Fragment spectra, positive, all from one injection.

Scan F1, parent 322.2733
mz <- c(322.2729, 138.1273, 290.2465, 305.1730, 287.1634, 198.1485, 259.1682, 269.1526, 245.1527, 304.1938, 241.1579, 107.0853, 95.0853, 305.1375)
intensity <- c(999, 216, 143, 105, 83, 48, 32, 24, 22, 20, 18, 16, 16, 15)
annotation <- c("C20H36NO2+ (precursor)", "C9H16N+", "C19H32NO+ (loss of CH4O)", NA, NA, "C11H20NO2+", NA, NA, NA, NA, NA, "C8H11+", "C7H11+", NA)
Which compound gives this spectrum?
Ion C20H36NO2+, likely [M+H]+ of C20H35NO2; structure open. Elutes at 7.9 min.
Possible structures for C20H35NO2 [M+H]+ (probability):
- CCC(OC)C(C)=CCC(C)C=C1CN2CCCC2C(C)(O)C1: 0.10
- none of these: 0.90

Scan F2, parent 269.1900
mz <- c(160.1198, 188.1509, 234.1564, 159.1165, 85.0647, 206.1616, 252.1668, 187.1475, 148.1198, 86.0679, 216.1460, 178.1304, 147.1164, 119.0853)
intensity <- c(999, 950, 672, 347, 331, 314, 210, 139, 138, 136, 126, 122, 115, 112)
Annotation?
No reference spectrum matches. Formula: undetermined. By mass alone: 159.1165 C12H15+, 147.1164 C11H15+, 119.0853 C9H11+, 85.0647 C5H9O+. Elutes at 7.9 min.

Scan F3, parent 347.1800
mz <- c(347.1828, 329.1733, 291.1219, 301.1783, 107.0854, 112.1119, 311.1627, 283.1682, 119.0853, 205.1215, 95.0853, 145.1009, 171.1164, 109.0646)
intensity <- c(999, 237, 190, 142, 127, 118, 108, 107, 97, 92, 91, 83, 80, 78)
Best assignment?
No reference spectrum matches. Formula: undetermined. By mass alone: 171.1164 C13H15+, 119.0853 C9H11+, 112.1119 C7H14N+, 109.0646 C7H9O+, 107.0854 C8H11+, 95.0853 C7H11+. Elutes at 7.9 min.

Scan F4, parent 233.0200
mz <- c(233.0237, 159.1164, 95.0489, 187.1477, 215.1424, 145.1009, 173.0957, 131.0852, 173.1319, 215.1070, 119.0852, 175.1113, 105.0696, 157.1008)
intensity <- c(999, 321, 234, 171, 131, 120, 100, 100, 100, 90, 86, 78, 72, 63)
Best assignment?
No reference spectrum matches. Formula: undetermined. By mass alone: 95.0489 C6H7O+. Elutes at 8.0 min.

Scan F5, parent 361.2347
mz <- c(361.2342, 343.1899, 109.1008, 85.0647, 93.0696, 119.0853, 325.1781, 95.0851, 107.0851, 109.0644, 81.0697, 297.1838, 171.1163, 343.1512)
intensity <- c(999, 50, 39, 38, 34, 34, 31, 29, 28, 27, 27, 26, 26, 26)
annotation <- c("C20H34NaO4+ (precursor)", NA, "C8H13+", "C5H9O+", "C7H9+", "C9H11+", NA, "C7H11+", "C8H11+", "C7H9O+", "C6H9+", NA, "C13H15+", NA)
What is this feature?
Best ion formula, uncertain: C20H34NaO4+. Elutes at 8.0 min.

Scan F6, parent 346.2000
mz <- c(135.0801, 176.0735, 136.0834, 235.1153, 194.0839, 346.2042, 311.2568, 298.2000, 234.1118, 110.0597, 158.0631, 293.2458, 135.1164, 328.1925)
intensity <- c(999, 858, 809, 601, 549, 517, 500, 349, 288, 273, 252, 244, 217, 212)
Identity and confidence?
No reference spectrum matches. Formula: undetermined. By mass alone: 135.1164 C10H15+, 135.0801 C9H11O+, 110.0597 C6H8NO+. Elutes at 8.1 min.

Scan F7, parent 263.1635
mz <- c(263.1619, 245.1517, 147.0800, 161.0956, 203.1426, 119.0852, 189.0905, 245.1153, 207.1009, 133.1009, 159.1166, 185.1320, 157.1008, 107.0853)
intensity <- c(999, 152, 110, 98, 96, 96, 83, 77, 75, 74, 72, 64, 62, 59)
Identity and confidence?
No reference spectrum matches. Formula: undetermined. Losses from the precursor: H2O to 245.1517, C4H8 to 207.1009, C2H4O2 to 203.1426. By mass alone: 159.1166 C12H15+, 157.1008 C12H13+, 119.0852 C9H11+, 107.0853 C8H11+. Elutes at 8.1 min.

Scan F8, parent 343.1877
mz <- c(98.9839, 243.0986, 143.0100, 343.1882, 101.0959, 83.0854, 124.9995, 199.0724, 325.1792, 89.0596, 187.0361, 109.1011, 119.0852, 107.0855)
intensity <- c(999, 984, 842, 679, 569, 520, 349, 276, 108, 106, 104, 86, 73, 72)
annotation <- c("H4O4P+", "C8H20O6P+", "C2H8O5P+", "C14H32O7P+ (precursor)", "C6H13O+", "C6H11+", "C2H6O4P+", "C6H16O5P+", NA, "C4H9O2+", "C4H12O6P+", "C8H13+", "C9H11+", "C8H11+")
What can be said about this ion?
[M+H]+ of C14H31O7P; best candidate, uncertain: bis(2-butoxyethyl) 2-hydroxyethyl phosphate, CCCCOCCOP(=O)(OCCO)OCCOCCCC. Elutes at 8.1 min.
Possible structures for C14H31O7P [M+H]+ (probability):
- bis(2-butoxyethyl) 2-hydroxyethyl phosphate, CCCCOCCOP(=O)(OCCO)OCCOCCCC: 0.61
- CCCCOCCOCCOP(=O)(O)OCCOCCCC (in silico): 0.05
- none of these: 0.34

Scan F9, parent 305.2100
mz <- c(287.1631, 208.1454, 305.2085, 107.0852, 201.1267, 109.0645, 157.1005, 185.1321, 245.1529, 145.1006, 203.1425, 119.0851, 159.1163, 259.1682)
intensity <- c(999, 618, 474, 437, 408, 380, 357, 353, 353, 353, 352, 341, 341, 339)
annotation <- c(NA, "C13H20O2+•", "C19H29O3+ (precursor)", "C8H11+", "C14H17O+", "C7H9O+", "C12H13+", "C14H17+", "C16H21O2+ (loss of C3H8O)", NA, "C14H19O+", "C9H11+", "C12H15+", "C17H23O2+ (loss of C2H6O)")
Best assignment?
Best ion formula, uncertain: C19H29O3+. Possibly formed in the source. Elutes at 8.1 min.

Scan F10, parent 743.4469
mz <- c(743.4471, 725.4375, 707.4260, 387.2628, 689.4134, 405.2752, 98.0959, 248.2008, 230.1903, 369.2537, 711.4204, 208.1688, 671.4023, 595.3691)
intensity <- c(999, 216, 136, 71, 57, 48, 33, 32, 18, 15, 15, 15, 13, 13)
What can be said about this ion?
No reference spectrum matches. Ranked ion formulas (unconfirmed): C41H63N2O10+ (88% of fragment height). Top candidate: [M+H]+ of C41H62N2O10. Under C41H63N2O10+: fragment formulas: 725.4375 C41H61N2O9+, 711.4204 C40H59N2O9+, 707.4260 C41H59N2O8+, 689.4134 C41H57N2O7+, 671.4023 C41H55N2O6+, 405.2752 C23H37N2O4+, 387.2628 C23H35N2O3+, 369.2537 C23H33N2O2+, 248.2008 C16H26NO+, 230.1903 C16H24N+, 208.1688 C13H22NO+, 98.0959 C6H12N+. Losses from the precursor: H2O to 725.4375, 2 H2O to 707.4260, 3 H2O to 689.4134. Elutes at 8.2 min.

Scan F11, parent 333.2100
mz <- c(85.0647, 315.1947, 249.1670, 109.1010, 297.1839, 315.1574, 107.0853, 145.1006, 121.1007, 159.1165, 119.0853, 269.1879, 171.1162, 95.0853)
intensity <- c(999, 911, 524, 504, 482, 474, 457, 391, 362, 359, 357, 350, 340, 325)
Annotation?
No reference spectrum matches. Formula: undetermined. By mass alone: 171.1162 C13H15+, 159.1165 C12H15+, 119.0853 C9H11+, 109.1010 C8H13+, 107.0853 C8H11+, 95.0853 C7H11+, 85.0647 C5H9O+. Elutes at 8.2 min.

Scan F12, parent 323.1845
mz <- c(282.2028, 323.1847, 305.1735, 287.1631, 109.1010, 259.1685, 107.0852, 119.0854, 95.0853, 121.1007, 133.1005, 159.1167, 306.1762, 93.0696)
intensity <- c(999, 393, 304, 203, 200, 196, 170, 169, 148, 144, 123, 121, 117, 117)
annotation <- c(NA, "C18H27O5+ (precursor)", "C18H25O4+ (loss of H2O)", "C18H23O3+ (loss of 2 H2O)", "C8H13+", "C17H23O2+ (loss of CH2O2 + H2O)", "C8H11+", "C9H11+", "C7H11+", NA, NA, "C12H15+", NA, "C7H9+")
Identity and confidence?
Ion C18H27O5+, likely [M+H]+ of C18H26O5; structure open. Elutes at 8.2 min.

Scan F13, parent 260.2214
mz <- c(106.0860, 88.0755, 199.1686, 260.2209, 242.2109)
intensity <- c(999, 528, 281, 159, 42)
annotation <- c("C4H12NO2+ from *N(CCO)CCO", "C4H10NO+", "C12H23O2+ (loss of C2H7NO)", "C14H30NO3+ (precursor)", "C14H28NO2+ (loss of H2O)")
Identity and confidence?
[M+H]+ of C14H29NO3, probably N,N-bis(2-hydroxyethyl)decanamide, CCCCCCCCCC(=O)N(CCO)CCO. Elutes at 8.3 min.
Possible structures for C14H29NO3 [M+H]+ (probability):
- N,N-bis(2-hydroxyethyl)decanamide, CCCCCCCCCC(=O)N(CCO)CCO: 0.77
- none of these: 0.23

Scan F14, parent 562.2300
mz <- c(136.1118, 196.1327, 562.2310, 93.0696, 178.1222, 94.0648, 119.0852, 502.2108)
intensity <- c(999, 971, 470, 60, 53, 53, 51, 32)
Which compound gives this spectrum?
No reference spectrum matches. Ranked ion formulas (unconfirmed): C32H33N3NaO5+ (98% of fragment height). By mass alone: 136.1118 C9H14N+, 119.0852 C9H11+, 94.0648 C6H8N+, 93.0696 C7H9+. Elutes at 8.3 min.

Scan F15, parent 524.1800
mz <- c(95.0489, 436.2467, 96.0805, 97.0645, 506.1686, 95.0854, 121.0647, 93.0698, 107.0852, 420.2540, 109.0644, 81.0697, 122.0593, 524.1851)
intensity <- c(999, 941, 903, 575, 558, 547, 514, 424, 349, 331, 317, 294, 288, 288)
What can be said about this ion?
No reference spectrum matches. Formula: undetermined. Losses from the precursor: H2O to 506.1686. By mass alone: 121.0647 C8H9O+, 109.0644 C7H9O+, 107.0852 C8H11+, 97.0645 C6H9O+, 96.0805 C6H10N+, 95.0854 C7H11+, 95.0489 C6H7O+, 93.0698 C7H9+, 81.0697 C6H9+. Elutes at 8.3 min.

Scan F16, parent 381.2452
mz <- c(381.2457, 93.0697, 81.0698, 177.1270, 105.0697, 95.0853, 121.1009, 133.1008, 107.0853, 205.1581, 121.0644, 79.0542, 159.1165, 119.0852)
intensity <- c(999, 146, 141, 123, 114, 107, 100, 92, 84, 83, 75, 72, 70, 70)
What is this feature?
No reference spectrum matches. Ranked ion formulas (unconfirmed): C22H37O3S+ (100% of fragment height). Under C22H37O3S+: main product ions: 205.1581 C14H21O+, 177.1270 C12H17O+, 159.1165 C12H15+, 121.0644 C8H9O+, 119.0852 C9H11+, 107.0853 C8H11+, 105.0697 C8H9+, 95.0853 C7H11+, 93.0697 C7H9+, 81.0698 C6H9+, 79.0542 C6H7+. Elutes at 8.3 min.

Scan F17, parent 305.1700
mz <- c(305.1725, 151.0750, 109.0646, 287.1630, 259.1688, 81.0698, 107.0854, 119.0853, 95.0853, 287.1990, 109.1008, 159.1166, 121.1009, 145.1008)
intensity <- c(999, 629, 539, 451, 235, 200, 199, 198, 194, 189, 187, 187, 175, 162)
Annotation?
Probably not a sample metabolite as such: calcium adduct ion, CaC13H31NO2S+. Elutes at 8.3 min.

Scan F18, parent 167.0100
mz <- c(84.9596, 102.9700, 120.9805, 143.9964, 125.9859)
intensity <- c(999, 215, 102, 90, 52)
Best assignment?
Probably not a sample metabolite as such: calcium adduct ion, CaC3H8N2O2Na+. Elutes at 8.3 min.

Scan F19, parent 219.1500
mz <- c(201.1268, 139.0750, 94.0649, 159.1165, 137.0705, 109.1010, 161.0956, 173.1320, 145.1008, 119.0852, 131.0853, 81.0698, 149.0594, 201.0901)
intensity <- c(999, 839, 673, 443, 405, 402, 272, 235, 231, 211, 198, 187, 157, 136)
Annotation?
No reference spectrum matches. Formula: undetermined. By mass alone: 173.1320 C13H17+, 159.1165 C12H15+, 137.0705 C7H9N2O+, 131.0853 C10H11+, 119.0852 C9H11+, 109.1010 C8H13+, 94.0649 C6H8N+, 81.0698 C6H9+. Elutes at 8.3 min.

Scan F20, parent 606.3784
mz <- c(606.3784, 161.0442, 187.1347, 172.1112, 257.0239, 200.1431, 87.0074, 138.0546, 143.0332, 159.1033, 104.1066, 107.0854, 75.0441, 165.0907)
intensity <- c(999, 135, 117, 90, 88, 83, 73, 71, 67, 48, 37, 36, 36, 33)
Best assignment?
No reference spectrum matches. Formula: undetermined. By mass alone: 172.1112 C12H14N+, 161.0442 C6H9O5+, 138.0546 C7H8NO2+, 107.0854 C8H11+, 104.1066 C5H14NO+, 87.0074 C3H3O3+, 75.0441 C3H7O2+. Possible markers: 104.1066 (choline). Elutes at 8.4 min.

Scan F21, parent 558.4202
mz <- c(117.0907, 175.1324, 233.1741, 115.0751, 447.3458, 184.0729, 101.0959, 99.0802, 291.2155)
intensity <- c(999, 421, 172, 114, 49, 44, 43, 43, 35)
annotation <- c("C6H13O2+", "C9H19O3+", "C12H25O4+", "C6H11O2+", NA, NA, "C6H13O+", "C6H11O+", NA)
Which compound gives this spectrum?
[M+NH4]+ of C27H56O10; best candidate, uncertain: PPG (9), CC(O)COC(C)COC(C)COC(C)COC(C)COC(C)COC(C)COC(C)COC(C)CO. Elutes at 8.4 min.
Possible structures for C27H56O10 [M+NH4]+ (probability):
- PPG (9), CC(O)COC(C)COC(C)COC(C)COC(C)COC(C)COC(C)COC(C)COC(C)CO: 0.67
- none of these: 0.33

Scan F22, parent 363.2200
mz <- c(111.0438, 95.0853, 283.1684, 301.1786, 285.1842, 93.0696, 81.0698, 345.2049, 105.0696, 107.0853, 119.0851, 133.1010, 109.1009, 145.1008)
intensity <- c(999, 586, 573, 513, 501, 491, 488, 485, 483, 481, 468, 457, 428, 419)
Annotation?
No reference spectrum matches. Formula: undetermined. By mass alone: 119.0851 C9H11+, 111.0438 C6H7O2+, 109.1009 C8H13+, 107.0853 C8H11+, 105.0696 C8H9+, 95.0853 C7H11+, 93.0696 C7H9+, 81.0698 C6H9+. Elutes at 8.5 min.

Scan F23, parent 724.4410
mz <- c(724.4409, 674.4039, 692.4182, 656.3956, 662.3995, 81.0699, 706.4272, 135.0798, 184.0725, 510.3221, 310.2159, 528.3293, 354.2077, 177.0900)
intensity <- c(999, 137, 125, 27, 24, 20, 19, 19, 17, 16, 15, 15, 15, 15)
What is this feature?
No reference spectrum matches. Formula: undetermined. By mass alone: 81.0699 C6H9+. Elutes at 8.5 min.

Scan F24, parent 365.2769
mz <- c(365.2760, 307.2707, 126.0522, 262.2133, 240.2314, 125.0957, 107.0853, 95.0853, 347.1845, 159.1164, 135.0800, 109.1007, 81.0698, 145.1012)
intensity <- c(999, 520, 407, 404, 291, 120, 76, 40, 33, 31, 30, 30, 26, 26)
annotation <- c("C19H38N2NaO3+ (precursor)", "C17H36N2NaO+ (loss of C2H2O2)", "C4H9NNaO2+", "C15H29NNaO+", "C15H30NO+", "C8H13O+", "C8H11+", "C7H11+", NA, "C12H15+", "C9H11O+", "C8H13+", "C6H9+", NA)
Annotation?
[M+Na]+ of C19H38N2O3; probably Lauramidopropyl betaine, CCCCCCCCCCCC(=O)NCCC[N+](C)(C)CC(=O)[O-] or a near isomer. Elutes at 8.5 min.
Possible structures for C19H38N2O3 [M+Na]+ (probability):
- Lauramidopropyl betaine, CCCCCCCCCCCC(=O)NCCC[N+](C)(C)CC(=O)[O-]: 0.89
- none of these: 0.11

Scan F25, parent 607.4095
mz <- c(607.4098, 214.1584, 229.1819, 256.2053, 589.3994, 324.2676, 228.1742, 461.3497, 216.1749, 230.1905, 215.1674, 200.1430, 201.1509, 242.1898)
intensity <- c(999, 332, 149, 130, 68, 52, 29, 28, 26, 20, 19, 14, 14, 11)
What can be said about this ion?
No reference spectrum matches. Ranked ion formulas (unconfirmed): C37H55N2O5+ (95% of fragment height). Top candidate: [M+H]+ of C37H54N2O5. Under C37H55N2O5+: assigned ions: 589.3994 C37H53N2O4+, 461.3497 C31H45N2O+, 324.2676 C23H34N+, 256.2053 C18H26N+, 230.1905 C16H24N+, 228.1742 C16H22N+, 216.1749 C15H22N+, 214.1584 C15H20N+, 200.1430 C14H18N+. Losses from the precursor: H2O to 589.3994. Elutes at 8.5 min.

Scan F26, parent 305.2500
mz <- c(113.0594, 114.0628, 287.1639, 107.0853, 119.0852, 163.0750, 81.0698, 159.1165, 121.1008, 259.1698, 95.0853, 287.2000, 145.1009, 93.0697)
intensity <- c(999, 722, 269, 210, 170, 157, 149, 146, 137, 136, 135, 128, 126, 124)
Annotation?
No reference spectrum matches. Formula: undetermined. By mass alone: 95.0853 C7H11+, 93.0697 C7H9+, 81.0698 C6H9+. Elutes at 8.6 min.

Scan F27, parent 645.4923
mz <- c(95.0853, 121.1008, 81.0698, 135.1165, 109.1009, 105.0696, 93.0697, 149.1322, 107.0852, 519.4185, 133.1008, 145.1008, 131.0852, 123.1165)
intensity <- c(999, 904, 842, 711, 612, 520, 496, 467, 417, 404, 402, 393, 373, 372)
annotation <- c("C7H11+", NA, "C6H9+", "C10H15+", "C8H13+", "C8H9+", "C7H9+", "C11H17+", "C8H11+", NA, NA, NA, "C10H11+", "C9H15+")
Which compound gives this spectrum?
Best ion formula, uncertain: C36H69O9+. Another ion of the same compound would help confirm this. Elutes at 8.6 min.

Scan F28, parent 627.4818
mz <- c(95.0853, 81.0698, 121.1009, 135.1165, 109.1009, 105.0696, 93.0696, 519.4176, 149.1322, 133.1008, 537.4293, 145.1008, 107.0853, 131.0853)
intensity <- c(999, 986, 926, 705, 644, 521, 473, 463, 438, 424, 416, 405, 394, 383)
annotation <- c("C7H11+", "C6H9+", NA, "C10H15+", "C8H13+", "C8H9+", "C7H9+", NA, "C11H17+", NA, "C36H57O3+ (loss of H10O5)", NA, "C8H11+", "C10H11+")
Which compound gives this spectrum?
Ion C36H67O8+, likely [M+H]+ of C36H66O8; structure open. Elutes at 8.6 min.

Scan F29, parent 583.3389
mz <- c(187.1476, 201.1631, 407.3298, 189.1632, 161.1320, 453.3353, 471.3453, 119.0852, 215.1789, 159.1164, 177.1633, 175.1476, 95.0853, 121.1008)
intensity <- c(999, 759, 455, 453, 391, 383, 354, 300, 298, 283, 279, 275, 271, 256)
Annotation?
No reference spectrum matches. Ranked ion formulas (unconfirmed): C31H52O8P+ (100% of fragment height). By mass alone: 161.1320 C12H17+, 159.1164 C12H15+, 119.0852 C9H11+, 95.0853 C7H11+. Elutes at 8.6 min.
